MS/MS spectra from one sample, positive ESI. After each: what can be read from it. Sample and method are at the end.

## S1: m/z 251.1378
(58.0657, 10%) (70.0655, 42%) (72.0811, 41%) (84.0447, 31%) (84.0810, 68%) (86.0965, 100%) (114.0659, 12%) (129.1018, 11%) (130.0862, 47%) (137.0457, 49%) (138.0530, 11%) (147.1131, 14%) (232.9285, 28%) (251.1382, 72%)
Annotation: Best ion formula, uncertain: C11H20N2NaO3+. The call may need more than this one scan. RT 52 s.
Peak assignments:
- 58.0657 = C3H8N+
- 70.0655 = C4H8N+
- 72.0811 = C4H10N+
- 84.0447 = C4H6NO+
- 84.0810 = C5H10N+
- 86.0965 = C5H12N+
- 129.1018 = C6H13N2O+
- 130.0862 = C6H12NO2+
- 138.0530 = C5H9NNaO2+
- 147.1131 = C6H15N2O2+
- 251.1382 = C11H20N2NaO3+ precursor

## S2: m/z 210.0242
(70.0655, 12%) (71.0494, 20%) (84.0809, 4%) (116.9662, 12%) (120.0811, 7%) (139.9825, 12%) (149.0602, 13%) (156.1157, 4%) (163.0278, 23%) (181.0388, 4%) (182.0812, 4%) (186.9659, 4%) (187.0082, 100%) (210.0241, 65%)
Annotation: No formula scored well. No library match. RT 63 s.

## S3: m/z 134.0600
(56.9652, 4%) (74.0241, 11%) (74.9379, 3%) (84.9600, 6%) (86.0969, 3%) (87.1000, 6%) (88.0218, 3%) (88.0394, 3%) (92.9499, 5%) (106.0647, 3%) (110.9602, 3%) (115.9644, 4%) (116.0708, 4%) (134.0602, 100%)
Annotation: Ion C8H8NO+, likely [M+H]+ of C8H7NO; structure open. RT 92 s.

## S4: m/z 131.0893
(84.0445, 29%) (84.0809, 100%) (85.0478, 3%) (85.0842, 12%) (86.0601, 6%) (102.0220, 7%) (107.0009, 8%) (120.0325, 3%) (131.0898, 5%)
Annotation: [M+H]+ of C6H11NO2; best candidate, uncertain: Pipecolic acid, O=C(O)C1CCCCN1. Class: Carboxylic acids and derivatives. What was isolated is the M+1 isotope of that ion. RT 13 s.

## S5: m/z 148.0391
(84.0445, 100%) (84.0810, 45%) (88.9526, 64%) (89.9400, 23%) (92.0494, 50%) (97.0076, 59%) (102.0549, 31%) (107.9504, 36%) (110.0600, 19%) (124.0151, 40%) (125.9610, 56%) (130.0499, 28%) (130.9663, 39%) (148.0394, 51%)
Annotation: Best ion formula, uncertain: C8H6NO2+. Some main peaks are unassigned, so the spectrum may be mixed. RT 92 s.

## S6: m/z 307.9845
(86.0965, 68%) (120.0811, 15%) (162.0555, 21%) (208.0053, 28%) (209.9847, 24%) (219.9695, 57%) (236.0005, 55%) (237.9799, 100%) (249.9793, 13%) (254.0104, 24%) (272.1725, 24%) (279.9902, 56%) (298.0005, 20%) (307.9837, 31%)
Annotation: Likely iron adduct ion: FeC11H10NO6+. A better scan would help confirm this. RT 91 s.

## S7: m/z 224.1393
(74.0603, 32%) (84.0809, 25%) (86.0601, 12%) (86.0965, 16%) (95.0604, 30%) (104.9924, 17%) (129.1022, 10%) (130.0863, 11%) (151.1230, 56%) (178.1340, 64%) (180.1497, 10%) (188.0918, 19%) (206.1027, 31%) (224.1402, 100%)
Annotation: Ion C11H18N3O2+, likely [M+H]+ of C11H17N3O2; structure open. RT 19 s.
Structure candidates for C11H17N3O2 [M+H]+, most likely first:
- CC(C)CC1NC(C(=O)O)Cc2[nH]cnc21 0.35
- 2-(cyclopentylamino)-3-(1H-imidazol-5-yl)propanoic acid, O=C(O)C(Cc1cnc[nH]1)NC1CCCC1 0.03
- CCCCC1NC(C(=O)O)Cc2[nH]cnc21 (in silico) 0.03
- something else 0.59
Peak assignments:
- 74.0603 = C3H8NO+
- 84.0809 = C5H10N+
- 86.0601 = C4H8NO+
- 86.0965 = C5H12N+
- 95.0604 = C5H7N2+
- 129.1022 = C6H13N2O+ (C5H5NO lost)
- 130.0863 = C6H12NO2+ (C5H6N2 lost)
- 151.1230 = C9H15N2+ (C2H3NO2 lost)
- 178.1340 = C10H16N3+ (CH2O2 lost)
- 180.1497 = C10H18N3+ (CO2 lost)
- 224.1402 = C11H18N3O2+ precursor

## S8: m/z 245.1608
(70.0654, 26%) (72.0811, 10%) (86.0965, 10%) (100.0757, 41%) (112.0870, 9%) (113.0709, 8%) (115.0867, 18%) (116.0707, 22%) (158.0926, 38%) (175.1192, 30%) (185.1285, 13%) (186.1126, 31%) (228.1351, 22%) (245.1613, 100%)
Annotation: Tentatively C4:0 N-Acyl Arginine, CCCC(=O)NC(CCCNC(=N)N)C(=O)O or a related isomer (C10H20N4O3, [M+H]+). This structure is predicted, not taken from a compound database. Class: Carboxylic acids and derivatives. RT 24 s.
Structure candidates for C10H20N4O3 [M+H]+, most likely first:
- C4:0 N-Acyl Arginine, CCCC(=O)NC(CCCNC(=N)N)C(=O)O (in silico) 0.77
- something else 0.23
Peak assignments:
- 70.0654 = C4H8N+
- 72.0811 = C4H10N+
- 86.0965 = C5H12N+
- 100.0757 = C5H10NO+
- 112.0870 = C5H10N3+
- 113.0709 = C5H9N2O+
- 115.0867 = C5H11N2O+
- 116.0707 = C5H10NO2+
- 158.0926 = C6H12N3O2+ (C4H9NO lost)
- 175.1192 = C6H15N4O2+ (C4H6O lost)
- 185.1285 = C9H17N2O2+ (CH4N2O lost)
- 186.1126 = C9H16NO3+ (CH5N3 lost)
- 228.1351 = C10H18N3O3+ (NH3 lost)
- 245.1613 = C10H21N4O3+ precursor

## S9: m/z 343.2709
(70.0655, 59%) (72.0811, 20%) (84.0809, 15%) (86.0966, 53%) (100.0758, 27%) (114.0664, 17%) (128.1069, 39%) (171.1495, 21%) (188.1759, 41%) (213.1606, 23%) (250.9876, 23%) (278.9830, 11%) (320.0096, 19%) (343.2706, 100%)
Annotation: Ion C17H35N4O3+, likely [M+H]+ of C17H34N4O3; structure open. RT 87 s.
Peak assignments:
- 70.0655 = C4H8N+
- 72.0811 = C4H10N+
- 84.0809 = C5H10N+
- 86.0966 = C5H12N+
- 100.0758 = C5H10NO+
- 114.0664 = C4H8N3O+
- 128.1069 = C7H14NO+
- 171.1495 = C9H19N2O+
- 188.1759 = C9H22N3O+
- 213.1606 = C11H21N2O2+
- 343.2706 = C17H35N4O3+ precursor

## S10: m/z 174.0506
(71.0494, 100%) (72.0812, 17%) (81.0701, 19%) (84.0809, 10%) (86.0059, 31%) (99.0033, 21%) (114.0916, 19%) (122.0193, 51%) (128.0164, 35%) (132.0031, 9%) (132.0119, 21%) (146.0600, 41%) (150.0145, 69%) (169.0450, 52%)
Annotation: No formula scored well. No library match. RT 63 s.

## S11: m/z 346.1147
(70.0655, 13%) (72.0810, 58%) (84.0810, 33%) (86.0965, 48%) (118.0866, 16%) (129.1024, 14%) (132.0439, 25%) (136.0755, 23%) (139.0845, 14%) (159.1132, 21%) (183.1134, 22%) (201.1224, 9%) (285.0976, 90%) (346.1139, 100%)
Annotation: Fragments with one fitting formula: 129.1024 C6H13N2O+, 118.0866 C5H12NO2+, 86.0965 C5H12N+, 84.0810 C5H10N+, 72.0810 C4H10N+, 70.0655 C4H8N+. Ranked ion formulas (unconfirmed): C15H16N5O5+ 0.39. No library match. RT 53 s.

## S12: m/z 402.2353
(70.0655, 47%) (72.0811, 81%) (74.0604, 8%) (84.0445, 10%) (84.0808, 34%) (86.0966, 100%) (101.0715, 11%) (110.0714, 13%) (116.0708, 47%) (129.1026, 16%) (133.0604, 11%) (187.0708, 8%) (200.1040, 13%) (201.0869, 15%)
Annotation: Best ion formula, uncertain: C17H32N5O6+. Another ion of the same compound would help confirm this. RT 60 s.
Peak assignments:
- 70.0655 = C4H8N+
- 72.0811 = C4H10N+
- 74.0604 = C3H8NO+
- 84.0445 = C4H6NO+
- 84.0808 = C5H10N+
- 86.0966 = C5H12N+
- 101.0715 = C4H9N2O+
- 110.0714 = C5H8N3+
- 116.0708 = C5H10NO2+
- 129.1026 = C6H13N2O+
- 133.0604 = C4H9N2O3+
- 187.0708 = C7H11N2O4+
- 200.1040 = C8H14N3O3+
- 201.0869 = C8H13N2O4+

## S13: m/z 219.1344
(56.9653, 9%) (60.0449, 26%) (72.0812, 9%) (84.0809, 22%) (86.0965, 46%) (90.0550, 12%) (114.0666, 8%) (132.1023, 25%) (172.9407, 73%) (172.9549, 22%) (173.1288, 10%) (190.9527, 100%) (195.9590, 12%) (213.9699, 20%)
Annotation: Ion formula C9H19N2O4+; adduct and structure open. Some main peaks are unassigned, so the spectrum may be mixed. RT 55 s.

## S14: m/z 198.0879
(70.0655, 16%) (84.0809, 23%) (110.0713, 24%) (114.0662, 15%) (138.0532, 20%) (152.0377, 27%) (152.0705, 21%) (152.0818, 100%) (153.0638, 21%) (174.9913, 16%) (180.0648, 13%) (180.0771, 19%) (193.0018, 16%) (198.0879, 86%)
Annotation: [M+H]+ of C8H11N3O3, probably N-Acetylhistidine, CC(=O)NC(Cc1cnc[nH]1)C(=O)O. Class: Carboxylic acids and derivatives. RT 20 s.
Structure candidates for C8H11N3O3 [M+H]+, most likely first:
- N-Acetylhistidine, CC(=O)NC(Cc1cnc[nH]1)C(=O)O 0.70
- something else 0.30
Peak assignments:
- 70.0655 = C4H8N+
- 84.0809 = C5H10N+
- 110.0713 = C5H8N3+ histidine immonium
- 114.0662 = C4H8N3O+ (C4H4O2 lost)
- 152.0818 = C7H10N3O+ (CH2O2 lost)
- 180.0771 = C8H10N3O2+ (H2O lost)
- 198.0879 = C8H12N3O3+ precursor

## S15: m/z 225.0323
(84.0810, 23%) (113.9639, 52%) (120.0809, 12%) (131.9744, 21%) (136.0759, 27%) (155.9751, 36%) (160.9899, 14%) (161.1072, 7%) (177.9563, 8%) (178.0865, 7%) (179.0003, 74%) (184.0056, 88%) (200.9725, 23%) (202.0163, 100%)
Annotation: Likely iron adduct ion: FeC8H13N2O2+. RT 63 s.
